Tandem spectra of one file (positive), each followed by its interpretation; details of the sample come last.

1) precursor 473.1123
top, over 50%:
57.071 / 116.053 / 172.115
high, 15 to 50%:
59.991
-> Small ions: 57.071 C4H9+. Candidate ion formulas, none certain: C21H21N4O7S+ (score 0.08, explains 83%). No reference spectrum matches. tR 0.1 min.

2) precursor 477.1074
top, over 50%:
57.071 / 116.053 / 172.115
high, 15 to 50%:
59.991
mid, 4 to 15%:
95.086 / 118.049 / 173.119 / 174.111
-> Small ions: 95.086 C7H11+, 57.071 C4H9+. Candidate ion formulas, none certain: C20H21N4O8S+ (score 0.08, explains 94%). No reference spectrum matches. tR 0.1 min.

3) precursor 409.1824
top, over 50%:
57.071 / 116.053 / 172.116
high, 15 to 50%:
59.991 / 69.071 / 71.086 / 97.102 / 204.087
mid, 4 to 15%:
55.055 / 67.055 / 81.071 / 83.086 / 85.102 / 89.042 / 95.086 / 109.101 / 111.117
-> Small ions: 111.117 C8H15+, 109.101 C8H13+, 97.102 C7H13+, 95.086 C7H11+, 85.102 C6H13+, 83.086 C6H11+, 81.071 C6H9+, 71.086 C5H11+, 69.071 C5H9+, 57.071 C4H9+, 55.055 C4H7+. No confident formula. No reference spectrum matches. tR 0.1 min.

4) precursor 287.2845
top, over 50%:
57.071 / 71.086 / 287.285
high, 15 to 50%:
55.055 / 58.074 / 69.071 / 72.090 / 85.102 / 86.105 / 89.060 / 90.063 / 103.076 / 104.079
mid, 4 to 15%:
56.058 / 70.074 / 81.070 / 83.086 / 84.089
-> Small ions: 85.102 C6H13+, 83.086 C6H11+, 81.070 C6H9+, 71.086 C5H11+, 69.071 C5H9+, 57.071 C4H9+, 55.055 C4H7+. No confident formula. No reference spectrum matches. tR 0.2 min.

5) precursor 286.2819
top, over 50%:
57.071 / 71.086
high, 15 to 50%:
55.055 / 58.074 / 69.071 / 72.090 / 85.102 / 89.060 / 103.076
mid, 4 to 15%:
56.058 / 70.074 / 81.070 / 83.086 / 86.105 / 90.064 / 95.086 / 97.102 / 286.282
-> Small ions: 85.102 C6H13+, 83.086 C6H11+, 81.070 C6H9+, 71.086 C5H11+, 69.071 C5H9+, 57.071 C4H9+, 55.055 C4H7+. No confident formula. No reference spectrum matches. tR 0.5 min.

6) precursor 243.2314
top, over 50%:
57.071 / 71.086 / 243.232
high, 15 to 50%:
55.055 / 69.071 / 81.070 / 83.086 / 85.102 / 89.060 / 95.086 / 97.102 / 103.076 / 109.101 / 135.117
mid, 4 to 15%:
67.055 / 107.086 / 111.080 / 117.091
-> Ion C15H31O2+, likely [M+H]+ of C15H30O2; structure open. Class: Fatty Acyls. Estimated probability 0.99. tR 0.8 min.
Structure candidates for C15H30O2 [M+H]+, most likely first: 12% Pentadecanoic acid, CCCCCCCCCCCCCCC(=O)O; 4% Methyl tetradecanoate, CCCCCCCCCCCCCC(=O)OC; 84% something else
Peak formulas, by exact mass: 243.232: precursor; 117.091: C6H13O2+; 111.080: C7H11O+; 109.101: C8H13+; 107.086: C8H11+; 103.076: C5H11O2+; 97.102: C7H13+; 95.086: C7H11+; 85.102: C6H13+; 83.086: C6H11+; 81.070: C6H9+; 71.086: C5H11+; 69.071: C5H9+; 67.055: C5H7+; 57.071: C4H9+; 55.055: C4H7+

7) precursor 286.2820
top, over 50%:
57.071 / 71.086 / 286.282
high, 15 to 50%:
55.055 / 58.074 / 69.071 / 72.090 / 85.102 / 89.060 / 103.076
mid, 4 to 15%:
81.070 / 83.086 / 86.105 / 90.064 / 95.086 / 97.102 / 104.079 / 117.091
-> Small ions: 85.102 C6H13+, 83.086 C6H11+, 81.070 C6H9+, 71.086 C5H11+, 69.071 C5H9+, 57.071 C4H9+, 55.055 C4H7+. No confident formula. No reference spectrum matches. tR 0.8 min.

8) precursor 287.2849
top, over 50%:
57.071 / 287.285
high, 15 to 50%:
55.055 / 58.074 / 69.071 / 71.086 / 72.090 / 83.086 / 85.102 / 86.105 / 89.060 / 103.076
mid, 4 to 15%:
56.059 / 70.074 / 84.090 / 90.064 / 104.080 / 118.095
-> Small ions: 85.102 C6H13+, 83.086 C6H11+, 71.086 C5H11+, 69.071 C5H9+, 57.071 C4H9+, 55.055 C4H7+. No confident formula. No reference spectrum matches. tR 0.9 min.

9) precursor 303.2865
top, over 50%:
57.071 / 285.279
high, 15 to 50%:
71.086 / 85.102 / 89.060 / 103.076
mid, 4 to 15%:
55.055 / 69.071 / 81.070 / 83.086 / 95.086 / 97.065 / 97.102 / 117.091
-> Small ions: 97.102 C7H13+, 95.086 C7H11+, 89.060 C4H9O2+, 85.102 C6H13+, 83.086 C6H11+, 81.070 C6H9+, 71.086 C5H11+, 69.071 C5H9+, 57.071 C4H9+, 55.055 C4H7+. Possible markers: 89.060 (polyethylene glycol unit). No confident formula. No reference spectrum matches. tR 1.0 min.

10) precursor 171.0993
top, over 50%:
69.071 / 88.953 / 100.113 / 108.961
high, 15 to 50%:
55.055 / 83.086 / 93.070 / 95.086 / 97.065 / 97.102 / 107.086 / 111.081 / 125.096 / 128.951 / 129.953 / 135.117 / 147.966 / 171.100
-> No confident formula. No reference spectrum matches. tR 1.0 min.

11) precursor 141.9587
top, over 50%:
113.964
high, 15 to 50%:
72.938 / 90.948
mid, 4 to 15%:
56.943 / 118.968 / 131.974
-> Likely inorganic or metal-containing ion. Estimated probability 0.80. tR 1.0 min.

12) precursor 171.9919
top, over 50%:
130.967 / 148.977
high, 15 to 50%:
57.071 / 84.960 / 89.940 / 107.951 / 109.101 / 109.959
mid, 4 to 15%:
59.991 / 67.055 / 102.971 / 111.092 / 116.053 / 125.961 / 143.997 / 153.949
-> Likely inorganic or metal-containing ion. Estimated probability 0.80. tR 1.1 min.

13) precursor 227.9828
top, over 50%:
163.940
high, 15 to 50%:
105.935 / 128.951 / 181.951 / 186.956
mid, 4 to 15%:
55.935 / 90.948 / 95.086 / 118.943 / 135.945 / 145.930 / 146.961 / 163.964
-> Likely inorganic or metal-containing ion. Estimated probability 0.80. tR 3.8 min.

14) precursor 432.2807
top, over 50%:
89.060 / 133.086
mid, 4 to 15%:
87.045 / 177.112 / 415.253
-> Likely Nonaethylene glycol, OCCOCCOCCOCCOCCOCCOCCOCCOCCO (C18H38O10, [M+NH4]+). Class: Organooxygen compounds. Estimated probability 0.88. tR 4.7 min.
Structure candidates for C18H38O10 [M+NH4]+, most likely first: 88% Nonaethylene glycol, OCCOCCOCCOCCOCCOCCOCCOCCOCCO; 12% something else
Peak formulas, by exact mass: 415.253: C18H39O10+; 177.112: C8H17O4+; 133.086: C6H13O3+; 89.060: C4H9O2+; 87.045: C4H7O2+

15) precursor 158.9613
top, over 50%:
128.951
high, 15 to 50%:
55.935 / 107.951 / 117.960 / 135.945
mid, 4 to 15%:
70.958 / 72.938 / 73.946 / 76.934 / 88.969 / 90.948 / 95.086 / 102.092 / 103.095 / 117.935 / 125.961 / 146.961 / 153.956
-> Likely inorganic or metal-containing ion. Estimated probability 0.80. tR 5.3 min.

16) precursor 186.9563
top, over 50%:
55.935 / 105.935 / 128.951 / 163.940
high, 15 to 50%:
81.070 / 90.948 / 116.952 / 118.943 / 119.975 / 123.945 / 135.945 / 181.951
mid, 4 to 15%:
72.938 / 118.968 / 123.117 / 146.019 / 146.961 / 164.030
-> Likely inorganic or metal-containing ion. Estimated probability 0.80. tR 6.1 min.

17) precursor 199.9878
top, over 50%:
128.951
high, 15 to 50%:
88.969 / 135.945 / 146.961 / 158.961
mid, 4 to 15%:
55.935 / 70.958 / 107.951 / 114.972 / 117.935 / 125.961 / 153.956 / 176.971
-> Likely inorganic or metal-containing ion. Estimated probability 0.80. tR 6.1 min.

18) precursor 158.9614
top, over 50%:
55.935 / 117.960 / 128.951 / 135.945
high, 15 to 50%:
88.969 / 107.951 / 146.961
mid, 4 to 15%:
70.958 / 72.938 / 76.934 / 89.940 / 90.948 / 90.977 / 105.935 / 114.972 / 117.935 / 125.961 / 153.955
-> Likely inorganic or metal-containing ion. Estimated probability 0.80. tR 6.9 min.

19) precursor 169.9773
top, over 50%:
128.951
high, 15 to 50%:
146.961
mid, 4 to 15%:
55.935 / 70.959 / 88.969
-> Likely inorganic or metal-containing ion. Estimated probability 0.80. tR 8.3 min.

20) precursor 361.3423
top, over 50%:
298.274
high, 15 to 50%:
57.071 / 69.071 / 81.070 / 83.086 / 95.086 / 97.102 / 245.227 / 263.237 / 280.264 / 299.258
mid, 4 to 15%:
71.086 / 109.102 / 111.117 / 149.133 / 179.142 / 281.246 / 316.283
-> Small ions: 149.133 C11H17+, 111.117 C8H15+, 109.102 C8H13+, 97.102 C7H13+, 95.086 C7H11+, 83.086 C6H11+, 81.070 C6H9+, 71.086 C5H11+, 69.071 C5H9+, 57.071 C4H9+. Candidate ion formulas, none certain: C20H45N2O3+ (score 0.23, explains 69%). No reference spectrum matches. tR 10.2 min.

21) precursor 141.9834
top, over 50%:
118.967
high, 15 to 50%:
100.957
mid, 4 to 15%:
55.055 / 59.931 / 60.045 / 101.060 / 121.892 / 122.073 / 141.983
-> No confident formula. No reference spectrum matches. tR 10.8 min.

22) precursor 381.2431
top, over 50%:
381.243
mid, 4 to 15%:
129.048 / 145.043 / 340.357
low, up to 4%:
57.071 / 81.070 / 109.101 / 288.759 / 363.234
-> Mass differences fit H2O to 363.234. Small ions: 109.101 C8H13+, 81.070 C6H9+, 57.071 C4H9+. No confident formula. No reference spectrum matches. tR 10.8 min.

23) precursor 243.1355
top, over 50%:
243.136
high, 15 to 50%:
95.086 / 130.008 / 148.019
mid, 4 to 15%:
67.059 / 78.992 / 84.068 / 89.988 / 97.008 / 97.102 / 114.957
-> The ion is C14H20NaO2+. Another ion of the same compound would help confirm this. tR 10.9 min.

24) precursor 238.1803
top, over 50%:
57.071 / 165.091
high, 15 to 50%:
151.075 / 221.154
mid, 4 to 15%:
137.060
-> Tentatively 2,6-Di-tert-butyl-1,4-benzoquinone, CC(C)(C)C1=CC(=O)C=C(C(C)(C)C)C1=O (C14H20O2, [M+NH4]+). Estimated probability 0.62. tR 10.9 min.
Structure candidates for C14H20O2 [M+NH4]+, most likely first: 62% 2,6-Di-tert-butyl-1,4-benzoquinone, CC(C)(C)C1=CC(=O)C=C(C(C)(C)C)C1=O; 12% CC(C)(C)C1=CC(=O)C(C(C)(C)C)=CC1=O; 26% something else
Peak formulas, by exact mass: 221.154: C14H21O2+; 165.091: C10H13O2+; 151.075: C9H11O2+; 137.060: C8H9O2+; 57.071: C4H9+

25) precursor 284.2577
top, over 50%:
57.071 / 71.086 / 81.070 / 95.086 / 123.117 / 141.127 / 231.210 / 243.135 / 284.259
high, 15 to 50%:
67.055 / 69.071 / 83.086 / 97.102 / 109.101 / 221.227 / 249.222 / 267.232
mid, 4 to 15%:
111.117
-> The ion is C17H34NO2+. Estimated probability 0.99. tR 11.0 min.
Peak formulas, by exact mass: 284.259: precursor; 267.232: C17H31O2+; 249.222: C17H29O+; 231.210: C17H27+; 221.227: C16H29+; 141.127: C9H17O+; 123.117: C9H15+; 111.117: C8H15+; 109.101: C8H13+; 97.102: C7H13+; 95.086: C7H11+; 83.086: C6H11+; 81.070: C6H9+; 71.086: C5H11+; 69.071: C5H9+; 67.055: C5H7+; 57.071: C4H9+

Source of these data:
Instrument: Q Exactive
Study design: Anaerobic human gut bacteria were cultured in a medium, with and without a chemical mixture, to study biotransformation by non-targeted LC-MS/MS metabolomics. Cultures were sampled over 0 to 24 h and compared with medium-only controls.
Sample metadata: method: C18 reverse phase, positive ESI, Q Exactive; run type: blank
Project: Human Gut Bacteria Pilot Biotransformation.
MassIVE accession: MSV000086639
